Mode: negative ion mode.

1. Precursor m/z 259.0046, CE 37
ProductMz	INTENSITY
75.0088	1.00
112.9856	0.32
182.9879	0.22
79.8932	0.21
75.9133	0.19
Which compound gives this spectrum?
Reads as inorganic or metal-containing ion. Estimated probability 0.65. Observed at 3185 s.

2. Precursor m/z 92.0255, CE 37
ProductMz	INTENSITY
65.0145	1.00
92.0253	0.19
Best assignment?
Ion C4H2N3-, likely [M-H]- of C4H3N3; structure open. Class: Organonitrogen compounds. Estimated probability 0.99. Observed at 3191 s.
Structure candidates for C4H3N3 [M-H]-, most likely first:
- 2-(aminomethylidene)propanedinitrile, N#CC(C#N)=CN (47%)
- 2-aminobut-2-enedinitrile, N#CC=C(N)C#N (5%)
- 1H-pyrazole-4-carbonitrile, N#Cc1cn[nH]c1 (4%)
- something else (44%)
Assigned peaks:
- 92.0253 precursor
- 65.0145 C3HN2- (loss of HCN)

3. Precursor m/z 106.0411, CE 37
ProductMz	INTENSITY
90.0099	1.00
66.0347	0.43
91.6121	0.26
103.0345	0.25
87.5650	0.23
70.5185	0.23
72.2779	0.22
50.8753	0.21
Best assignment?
Ion formula C5H4N3-; adduct and structure open. Possibly formed in the source. Estimated probability 0.98. Observed at 3196 s.
Assigned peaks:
- 90.0099 C4N3- (loss of CH4)
- 66.0347 C4H4N- (loss of CN2)

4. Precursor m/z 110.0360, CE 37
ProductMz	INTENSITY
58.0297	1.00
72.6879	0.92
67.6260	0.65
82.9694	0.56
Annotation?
Ion formula probably C4H4N3O-. This ion alone may not settle the call. Some main peaks are unassigned, so the spectrum may be mixed. Observed at 3206 s.

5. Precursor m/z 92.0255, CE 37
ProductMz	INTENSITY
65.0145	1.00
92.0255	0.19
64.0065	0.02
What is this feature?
Ion C4H2N3-, likely [M-H]- of C4H3N3; structure open. Estimated probability 0.99. Observed at 3216 s.
Structure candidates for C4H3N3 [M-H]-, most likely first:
- 2-(aminomethylidene)propanedinitrile, N#CC(C#N)=CN (47%)
- 2-aminobut-2-enedinitrile, N#CC=C(N)C#N (5%)
- 1H-pyrazole-4-carbonitrile, N#Cc1cn[nH]c1 (4%)
- something else (44%)
Assigned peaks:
- 92.0255 precursor
- 65.0145 C3HN2- (loss of HCN)

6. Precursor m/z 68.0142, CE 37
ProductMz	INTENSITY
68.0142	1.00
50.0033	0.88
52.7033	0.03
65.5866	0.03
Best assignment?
Ion formula C3H2NO-; adduct and structure open. This ion alone may not settle the call. Estimated probability 0.90. Observed at 3222 s.
Assigned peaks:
- 68.0142 precursor
- 50.0033 C3N- (loss of H2O)

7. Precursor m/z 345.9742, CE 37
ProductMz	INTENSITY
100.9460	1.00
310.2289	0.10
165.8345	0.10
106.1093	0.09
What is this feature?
Reads as inorganic or metal-containing ion. Estimated probability 0.65. Observed at 3222 s.

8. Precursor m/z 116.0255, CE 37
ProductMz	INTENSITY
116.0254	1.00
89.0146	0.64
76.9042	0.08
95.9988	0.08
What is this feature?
Ion C6H2N3-, likely [M-H]- of C6H3N3; structure open. Estimated probability 0.88. The spectrum may be mixed. Observed at 3223 s.

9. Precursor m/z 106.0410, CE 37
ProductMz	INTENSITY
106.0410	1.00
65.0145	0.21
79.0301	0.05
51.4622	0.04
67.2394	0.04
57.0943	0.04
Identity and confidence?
Ion formula C5H4N3-; adduct and structure open. Estimated probability 1.00. Observed at 3241 s.
Assigned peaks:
- 106.0410 precursor
- 79.0301 C4H3N2- (loss of HCN)
- 65.0145 C3HN2- (loss of C2H3N)

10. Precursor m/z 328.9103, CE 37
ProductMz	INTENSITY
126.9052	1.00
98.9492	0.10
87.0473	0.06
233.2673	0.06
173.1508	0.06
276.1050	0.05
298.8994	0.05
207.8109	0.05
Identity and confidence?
Reads as inorganic or metal-containing ion. Estimated probability 0.65. Observed at 3254 s.

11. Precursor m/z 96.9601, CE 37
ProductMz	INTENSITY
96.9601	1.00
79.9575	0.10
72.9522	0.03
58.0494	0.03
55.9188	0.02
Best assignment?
Reads as inorganic or metal-containing ion. Estimated probability 0.65. Observed at 3254 s.

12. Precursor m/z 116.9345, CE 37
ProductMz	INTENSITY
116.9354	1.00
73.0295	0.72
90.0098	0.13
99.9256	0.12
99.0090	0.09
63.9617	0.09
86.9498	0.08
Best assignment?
Not annotated. The spectrum may be mixed. Observed at 3277 s.

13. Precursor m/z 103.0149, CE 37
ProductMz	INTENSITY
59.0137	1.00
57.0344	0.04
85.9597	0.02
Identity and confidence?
Ion C2H3N2O3-, likely [M-H]- of C2H4N2O3; structure open. The spectrum may be mixed. Observed at 3279 s.

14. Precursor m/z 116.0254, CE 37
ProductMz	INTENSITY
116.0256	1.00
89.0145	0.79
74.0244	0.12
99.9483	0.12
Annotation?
Ion C6H2N3-, likely [M-H]- of C6H3N3; structure open. Estimated probability 0.90. The spectrum may be mixed. Observed at 3280 s.

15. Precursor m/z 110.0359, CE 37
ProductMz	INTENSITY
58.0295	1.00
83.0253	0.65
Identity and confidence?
Ion C4H4N3O-, likely [M-H]- of C4H5N3O; structure open. Observed at 3280 s.

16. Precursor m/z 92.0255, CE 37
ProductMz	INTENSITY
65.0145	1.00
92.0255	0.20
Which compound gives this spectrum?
Ion C4H2N3-, likely [M-H]- of C4H3N3; structure open. Estimated probability 0.99. Observed at 3291 s.
Structure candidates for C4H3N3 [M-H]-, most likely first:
- 2-(aminomethylidene)propanedinitrile, N#CC(C#N)=CN (47%)
- 2-aminobut-2-enedinitrile, N#CC=C(N)C#N (5%)
- 1H-pyrazole-4-carbonitrile, N#Cc1cn[nH]c1 (4%)
- something else (44%)
Assigned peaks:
- 92.0255 precursor
- 65.0145 C3HN2- (loss of HCN)

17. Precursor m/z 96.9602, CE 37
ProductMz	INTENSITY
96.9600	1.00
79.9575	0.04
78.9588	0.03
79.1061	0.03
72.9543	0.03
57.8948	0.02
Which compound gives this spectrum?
Reads as inorganic or metal-containing ion. Estimated probability 0.65. Observed at 3303 s.

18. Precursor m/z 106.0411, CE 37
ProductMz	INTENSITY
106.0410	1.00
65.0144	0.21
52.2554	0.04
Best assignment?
Ion formula C5H4N3-; adduct and structure open. A better scan would help confirm this. Estimated probability 0.97. Observed at 3317 s.
Assigned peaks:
- 106.0410 precursor
- 65.0144 C3HN2- (loss of C2H3N)

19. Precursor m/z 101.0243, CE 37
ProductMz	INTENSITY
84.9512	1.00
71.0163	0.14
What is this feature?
Ion formula probably C4H5O3-. This ion alone may not settle the call. The spectrum may be mixed. Observed at 3320 s.

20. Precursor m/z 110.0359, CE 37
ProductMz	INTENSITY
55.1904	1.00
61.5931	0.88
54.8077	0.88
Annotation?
Ion formula probably C4H4N3O-. This ion alone may not settle the call. Some main peaks are unassigned, so the spectrum may be mixed. Observed at 3329 s.

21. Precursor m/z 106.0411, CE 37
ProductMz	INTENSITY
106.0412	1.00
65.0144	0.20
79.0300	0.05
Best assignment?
Ion formula C5H4N3-; adduct and structure open. Estimated probability 1.00. Observed at 3342 s.
Assigned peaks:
- 106.0412 precursor
- 79.0300 C4H3N2- (loss of HCN)
- 65.0144 C3HN2- (loss of C2H3N)

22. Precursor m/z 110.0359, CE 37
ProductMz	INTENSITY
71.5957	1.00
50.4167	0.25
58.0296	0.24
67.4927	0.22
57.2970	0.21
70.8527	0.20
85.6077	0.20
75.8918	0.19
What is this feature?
Ion formula probably C4H4N3O-. This ion alone may not settle the call. Some main peaks are unassigned, so the spectrum may be mixed. Observed at 3354 s.

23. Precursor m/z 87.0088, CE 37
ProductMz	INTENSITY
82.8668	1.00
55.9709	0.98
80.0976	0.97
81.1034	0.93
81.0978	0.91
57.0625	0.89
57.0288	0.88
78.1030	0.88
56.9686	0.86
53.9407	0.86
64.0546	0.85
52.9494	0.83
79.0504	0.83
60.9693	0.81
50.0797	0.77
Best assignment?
Ion formula probably C3H3O3-. Some main peaks are unassigned, so the spectrum may be mixed. Observed at 3363 s.

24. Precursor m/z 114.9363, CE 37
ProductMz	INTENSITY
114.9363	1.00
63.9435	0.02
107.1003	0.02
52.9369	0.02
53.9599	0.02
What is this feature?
Reads as inorganic or metal-containing ion. Estimated probability 0.65. Observed at 3370 s.

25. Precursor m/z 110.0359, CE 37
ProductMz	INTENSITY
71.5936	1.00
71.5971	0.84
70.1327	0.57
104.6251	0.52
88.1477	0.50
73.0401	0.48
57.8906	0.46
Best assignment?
Ion formula probably C4H4N3O-. This ion alone may not settle the call. Some main peaks are unassigned, so the spectrum may be mixed. Observed at 3379 s.

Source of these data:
Source: Mus musculus
Acquired on: Thermo Q Exactive Plus Orbitrap
This injection: material: primary hepatocytes; time: 60 min after glutamine; treatment: 5 mM glutamine resupply after glutamine-free medium; genotype: GLS2 knockout; chromatography: Other; HILICpak VT50 2D column (150 mm x 2.0 mm, 5 µm particle size, Shodex, Japan)
Data set: GLS2KO vs WT mouse hepatocytes
